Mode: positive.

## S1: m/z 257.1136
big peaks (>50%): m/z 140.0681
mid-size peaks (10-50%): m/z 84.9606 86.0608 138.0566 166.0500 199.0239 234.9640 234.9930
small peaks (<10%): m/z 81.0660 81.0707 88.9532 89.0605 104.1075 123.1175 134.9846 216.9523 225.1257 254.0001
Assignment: Best ion formula, uncertain: C11H17N2O5+. A better scan would help confirm this. Some main peaks are unassigned, so the spectrum may be mixed. Observed at 0.8 min.

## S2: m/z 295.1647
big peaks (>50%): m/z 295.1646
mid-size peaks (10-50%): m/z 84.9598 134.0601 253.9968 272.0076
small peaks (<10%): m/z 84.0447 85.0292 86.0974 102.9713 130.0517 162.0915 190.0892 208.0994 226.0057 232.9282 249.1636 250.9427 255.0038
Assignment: Best ion formula, uncertain: C15H23N2O4+. A better scan would help confirm this. Observed at 0.9 min.

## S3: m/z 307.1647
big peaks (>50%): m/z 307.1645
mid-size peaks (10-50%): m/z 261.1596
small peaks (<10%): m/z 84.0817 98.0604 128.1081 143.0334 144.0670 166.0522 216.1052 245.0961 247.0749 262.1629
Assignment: Best ion formula, uncertain: C16H23N2O4+. A better scan would help confirm this. (p = 0.77). Observed at 0.9 min.
Annotated peaks: 84.0817 = C5H10N+; 98.0604 = C5H8NO+; 128.1081 = C7H14NO+; 143.0334 = C6H7O4+; 261.1596 = C15H21N2O2+ (loss of CH2O2); 307.1645 = C16H23N2O4+ precursor

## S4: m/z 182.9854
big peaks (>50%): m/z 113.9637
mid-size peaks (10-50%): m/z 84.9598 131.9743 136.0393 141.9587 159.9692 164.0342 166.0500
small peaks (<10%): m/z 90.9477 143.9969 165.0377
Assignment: Likely inorganic or metal-containing ion. (p = 0.80). Observed at 0.9 min.

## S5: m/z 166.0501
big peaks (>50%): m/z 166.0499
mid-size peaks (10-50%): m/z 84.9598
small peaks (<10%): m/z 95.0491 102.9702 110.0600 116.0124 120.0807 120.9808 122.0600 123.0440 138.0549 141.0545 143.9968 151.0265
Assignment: Ion formula C8H8NO3+; adduct and structure open. May be an in-source fragment. Observed at 0.9 min.

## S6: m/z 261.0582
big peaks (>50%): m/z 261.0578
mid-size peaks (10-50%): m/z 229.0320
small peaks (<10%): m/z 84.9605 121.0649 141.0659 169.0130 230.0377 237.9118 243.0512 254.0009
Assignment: C8H14NaO8+; most likely C8H14O8 as [M+Na]+. No structure assigned. (p = 0.88). Observed at 0.9 min.
Candidates for C8H14O8 [M+Na]+, with the chance of each: COC1(C(=O)O)OC(CO)C(O)C(O)C1O 0.35; something else 0.65
Annotated peaks: 169.0130 = C7H5O5+ (loss of CH9NaO3); 229.0320 = C7H10NaO7+ (loss of CH4O); 261.0578 = C8H14NaO8+ precursor

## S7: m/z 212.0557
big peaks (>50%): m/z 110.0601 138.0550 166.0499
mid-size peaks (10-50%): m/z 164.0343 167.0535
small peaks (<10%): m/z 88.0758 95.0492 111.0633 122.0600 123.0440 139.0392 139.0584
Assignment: Likely DIMBOA, COc1ccc2c(c1)OC(O)C(=O)N2O (C9H9NO5, [M+H]+). Likely class: Benzoxazines. (p = 0.78). Observed at 0.9 min.
Candidates for C9H9NO5 [M+H]+, with the chance of each: DIMBOA, COc1ccc2c(c1)OC(O)C(=O)N2O 0.78; something else 0.22
Annotated peaks: 95.0492 = C6H7O+; 110.0601 = C6H8NO+; 122.0600 = C7H8NO+ (loss of C2H2O4); 123.0440 = C7H7O2+ (loss of C2H3NO3); 138.0550 = C7H8NO2+ (loss of C2H2O3); 139.0392 = C7H7O3+ (loss of C2H3NO2); 164.0343 = C8H6NO3+ (loss of CH4O2); 166.0499 = C8H8NO3+ (loss of CH2O2)

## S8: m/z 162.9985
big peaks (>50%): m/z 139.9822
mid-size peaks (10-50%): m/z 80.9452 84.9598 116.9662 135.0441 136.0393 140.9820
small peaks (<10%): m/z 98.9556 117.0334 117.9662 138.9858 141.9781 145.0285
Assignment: Likely inorganic or metal-containing ion. (p = 0.80). Observed at 0.9 min.

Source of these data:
Organism or sample type: Zea mays
Instrument: Q-Exactive
Preparation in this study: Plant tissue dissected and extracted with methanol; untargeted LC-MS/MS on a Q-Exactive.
Treatment: untreated control
Material: corn plant tissue
Extract: methanol
Title: Corn-Bacillus Interaction V
Keywords: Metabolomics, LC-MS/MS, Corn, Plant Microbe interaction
